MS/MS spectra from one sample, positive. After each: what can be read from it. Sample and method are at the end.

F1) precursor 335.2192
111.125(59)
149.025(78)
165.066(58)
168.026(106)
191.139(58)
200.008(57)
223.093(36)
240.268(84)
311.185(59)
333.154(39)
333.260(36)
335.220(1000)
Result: Ion formula probably C18H32NaO4+. This ion alone may not settle the call. Retention 584 s.

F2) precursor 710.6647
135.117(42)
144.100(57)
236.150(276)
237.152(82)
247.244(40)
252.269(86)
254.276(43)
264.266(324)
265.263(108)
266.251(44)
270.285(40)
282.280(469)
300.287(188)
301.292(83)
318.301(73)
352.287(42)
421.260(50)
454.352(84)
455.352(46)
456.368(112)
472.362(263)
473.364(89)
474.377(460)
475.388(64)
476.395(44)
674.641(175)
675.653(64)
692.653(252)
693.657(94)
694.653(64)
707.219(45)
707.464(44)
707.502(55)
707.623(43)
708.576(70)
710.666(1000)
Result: Neutral losses: H2O to 692.653, 2 H2O to 674.641. Ion C44H88NO5+, likely [M+H]+ of C44H87NO5; structure open. Retention 669 s.

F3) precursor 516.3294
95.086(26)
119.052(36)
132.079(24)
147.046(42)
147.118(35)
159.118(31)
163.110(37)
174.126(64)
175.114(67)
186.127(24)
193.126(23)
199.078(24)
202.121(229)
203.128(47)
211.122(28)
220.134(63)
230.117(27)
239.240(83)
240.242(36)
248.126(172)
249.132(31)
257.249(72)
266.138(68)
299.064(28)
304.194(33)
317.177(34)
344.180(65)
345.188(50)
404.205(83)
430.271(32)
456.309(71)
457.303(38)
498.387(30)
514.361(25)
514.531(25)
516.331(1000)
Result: Neutral losses: C2H4O2 to 456.309. Ion C28H47NNaO6+, likely [M+Na]+ of C28H47NO6; structure open. This scan alone may not settle the call. Retention 614 s.

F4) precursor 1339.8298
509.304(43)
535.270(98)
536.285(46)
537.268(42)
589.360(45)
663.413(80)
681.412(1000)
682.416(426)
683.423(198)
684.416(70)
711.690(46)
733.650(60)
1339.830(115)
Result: Composition C84H116NaO12+; not identified further. Much of the strong signal is not assigned to this ion. Retention 618 s.

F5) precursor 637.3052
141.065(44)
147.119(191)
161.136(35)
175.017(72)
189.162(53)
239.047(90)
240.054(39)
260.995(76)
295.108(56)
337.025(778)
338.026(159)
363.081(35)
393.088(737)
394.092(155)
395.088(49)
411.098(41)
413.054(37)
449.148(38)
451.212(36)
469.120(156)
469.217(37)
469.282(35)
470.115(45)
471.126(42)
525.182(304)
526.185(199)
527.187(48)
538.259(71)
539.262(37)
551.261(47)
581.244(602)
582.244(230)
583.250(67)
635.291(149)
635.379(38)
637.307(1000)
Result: Neutral losses: C4H8 to 581.244. Ion formula probably C33H51O8P2+. Retention 596 s.
Candidates for C33H50O8P2 [M+H]+, with the chance of each: CC(C)(C)c1ccc(OP2(=O)OCC3(CO2)COP(=O)(Oc2ccc(C(C)(C)C)cc2C(C)(C)C)OC3)c(C(C)(C)C)c1: 0.47 | none of these: 0.53

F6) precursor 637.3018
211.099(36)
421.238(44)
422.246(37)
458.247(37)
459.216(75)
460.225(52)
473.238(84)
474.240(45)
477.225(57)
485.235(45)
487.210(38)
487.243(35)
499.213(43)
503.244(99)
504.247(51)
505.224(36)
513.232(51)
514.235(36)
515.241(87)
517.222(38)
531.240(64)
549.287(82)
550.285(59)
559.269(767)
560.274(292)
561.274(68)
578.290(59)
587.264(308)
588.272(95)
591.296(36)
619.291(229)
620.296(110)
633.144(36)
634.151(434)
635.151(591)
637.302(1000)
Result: Neutral losses: H2O to 619.291. Ion formula probably C37H41N4O6+. Retention 660 s.

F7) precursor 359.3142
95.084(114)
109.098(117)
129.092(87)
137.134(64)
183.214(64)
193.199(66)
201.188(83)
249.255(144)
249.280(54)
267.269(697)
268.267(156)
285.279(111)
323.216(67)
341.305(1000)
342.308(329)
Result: Neutral losses: H2O to 341.305. Likely the lipid MG 18:0 (C21H42O4, [M+H]+). Retention 625 s.

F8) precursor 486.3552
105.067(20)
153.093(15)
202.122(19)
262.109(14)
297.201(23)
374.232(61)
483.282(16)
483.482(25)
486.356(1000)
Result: Ion C28H49NNaO4+, likely [M+Na]+ of C28H49NO4; structure open. This ion alone may not settle the call. Retention 690 s.

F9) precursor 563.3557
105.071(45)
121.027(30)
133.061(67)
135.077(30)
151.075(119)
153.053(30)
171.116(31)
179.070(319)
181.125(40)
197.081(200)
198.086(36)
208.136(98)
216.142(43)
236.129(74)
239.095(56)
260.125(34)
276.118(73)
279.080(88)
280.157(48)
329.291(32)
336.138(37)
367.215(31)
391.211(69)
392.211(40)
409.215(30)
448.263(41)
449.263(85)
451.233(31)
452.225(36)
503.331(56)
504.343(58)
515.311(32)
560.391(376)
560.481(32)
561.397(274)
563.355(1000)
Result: Neutral losses: C2H4O2 to 503.331. Ion formula probably C30H52NaO8+. Retention 670 s.

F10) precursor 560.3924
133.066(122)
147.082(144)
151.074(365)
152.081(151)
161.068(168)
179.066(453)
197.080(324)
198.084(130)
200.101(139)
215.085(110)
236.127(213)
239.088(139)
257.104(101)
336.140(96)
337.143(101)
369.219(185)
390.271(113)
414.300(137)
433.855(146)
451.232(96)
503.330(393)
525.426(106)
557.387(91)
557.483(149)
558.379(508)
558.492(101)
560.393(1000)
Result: Ion formula probably C31H55NNaO6+. This scan alone may not settle the call. Retention 665 s.

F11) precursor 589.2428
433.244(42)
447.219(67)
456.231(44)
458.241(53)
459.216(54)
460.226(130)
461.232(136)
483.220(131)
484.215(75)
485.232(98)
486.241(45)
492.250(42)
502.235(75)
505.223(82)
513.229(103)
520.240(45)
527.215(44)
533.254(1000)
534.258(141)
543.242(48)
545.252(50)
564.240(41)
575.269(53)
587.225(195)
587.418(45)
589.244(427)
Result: Ion C35H33N4O5+, likely [M+H]+ of C35H32N4O5; structure open. This scan alone may not settle the call. Retention 617 s.
Candidates for C35H32N4O5 [M+H]+, with the chance of each: C=Cc1c(C)c2cc3nc(c4c5[nH]c(cc6nc(cc1[nH]2)C(C)=C6CC)c(C)c5C(=O)C4C(=O)OC)C(C=CC(=O)O)=C3C: 0.28 | none of these: 0.72

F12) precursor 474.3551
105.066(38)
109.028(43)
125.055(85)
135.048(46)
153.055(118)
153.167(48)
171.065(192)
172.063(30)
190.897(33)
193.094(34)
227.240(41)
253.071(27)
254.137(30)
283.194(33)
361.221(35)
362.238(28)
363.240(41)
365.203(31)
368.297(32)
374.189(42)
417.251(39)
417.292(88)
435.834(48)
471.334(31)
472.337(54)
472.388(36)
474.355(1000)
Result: Ion formula probably C29H48NO4+. This scan alone may not settle the call. Retention 680 s.

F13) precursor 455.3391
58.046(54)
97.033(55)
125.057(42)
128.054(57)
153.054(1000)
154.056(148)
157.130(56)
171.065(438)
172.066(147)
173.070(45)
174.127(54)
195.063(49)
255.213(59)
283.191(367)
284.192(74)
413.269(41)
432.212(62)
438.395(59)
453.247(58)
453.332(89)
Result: Ion formula probably C26H47O6+. This ion alone may not settle the call. Retention 670 s.

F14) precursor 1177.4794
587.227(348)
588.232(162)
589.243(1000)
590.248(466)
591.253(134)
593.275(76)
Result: Ion formula probably C70H65N8O10+. This ion alone may not settle the call. Much of the strong signal is not assigned to this ion. Retention 614 s.

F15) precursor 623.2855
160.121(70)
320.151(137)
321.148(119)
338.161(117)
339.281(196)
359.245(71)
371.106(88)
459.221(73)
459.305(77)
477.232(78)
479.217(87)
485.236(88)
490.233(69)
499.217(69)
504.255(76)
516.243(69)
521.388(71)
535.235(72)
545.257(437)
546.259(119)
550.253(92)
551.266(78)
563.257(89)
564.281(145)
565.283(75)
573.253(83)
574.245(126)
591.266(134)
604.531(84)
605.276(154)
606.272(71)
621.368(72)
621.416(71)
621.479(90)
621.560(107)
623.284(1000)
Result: Neutral losses: H2O to 605.276, C6H10O4 to 477.232. Ion C36H39N4O6+, likely [M+H]+ of C36H38N4O6; structure open. This scan alone may not settle the call. Retention 637 s.

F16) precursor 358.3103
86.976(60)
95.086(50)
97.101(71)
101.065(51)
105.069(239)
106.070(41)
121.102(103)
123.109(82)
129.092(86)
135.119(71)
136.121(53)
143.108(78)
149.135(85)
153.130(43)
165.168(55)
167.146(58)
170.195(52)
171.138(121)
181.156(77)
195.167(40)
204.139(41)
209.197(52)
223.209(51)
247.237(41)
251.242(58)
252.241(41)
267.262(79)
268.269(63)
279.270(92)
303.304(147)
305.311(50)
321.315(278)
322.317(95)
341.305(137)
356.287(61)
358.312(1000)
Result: Ion formula probably C24H40NO+. This scan alone may not settle the call. Retention 613 s.

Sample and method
Species: Cyanobacteria
Instrument: maXis
Preparation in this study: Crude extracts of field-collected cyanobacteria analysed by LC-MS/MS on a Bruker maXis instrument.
Sample metadata: method: maXis LC-MS/MS; material: field-collected marine cyanobacteria crude extract
Study: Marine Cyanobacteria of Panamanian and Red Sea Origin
Keywords: cyanobacteria
Accession: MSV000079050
